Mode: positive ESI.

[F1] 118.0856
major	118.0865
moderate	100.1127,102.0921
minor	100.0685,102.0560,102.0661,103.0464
Ion formula probably C5H12NO2+. A better scan would help confirm this. RT 309 s.

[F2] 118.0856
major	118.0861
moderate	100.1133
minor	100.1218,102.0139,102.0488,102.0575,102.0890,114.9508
Ion formula probably C5H12NO2+. RT 991 s.

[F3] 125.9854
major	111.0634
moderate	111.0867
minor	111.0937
Likely inorganic or metal-containing ion. A better scan would help confirm this. RT 134 s.

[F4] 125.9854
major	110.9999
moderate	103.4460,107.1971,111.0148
Likely inorganic or metal-containing ion. A better scan would help confirm this. RT 509 s.

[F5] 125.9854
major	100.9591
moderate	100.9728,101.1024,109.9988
Likely inorganic or metal-containing ion. A better scan would help confirm this. RT 539 s.

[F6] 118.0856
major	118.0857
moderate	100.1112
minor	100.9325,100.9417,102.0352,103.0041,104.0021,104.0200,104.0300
Ion formula probably C5H12NO2+. RT 913 s.

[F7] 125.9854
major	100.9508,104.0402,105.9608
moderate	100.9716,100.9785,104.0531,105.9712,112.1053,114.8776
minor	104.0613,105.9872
Likely inorganic or metal-containing ion. A better scan would help confirm this. RT 524 s.

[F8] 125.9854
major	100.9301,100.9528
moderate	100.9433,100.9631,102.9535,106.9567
Likely inorganic or metal-containing ion. RT 462 s.

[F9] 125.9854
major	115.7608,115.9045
Likely inorganic or metal-containing ion. A better scan would help confirm this. RT 152 s.

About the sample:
Source given for the study: Environmental
Mass spectrometer: Agilent 6545 LC/Q-TOF
Run details: treatment: lovastatin; material: ex vivo human gut microbiome community
Data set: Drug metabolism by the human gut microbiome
Keywords: Human microbiome, drug metabolism
Accession: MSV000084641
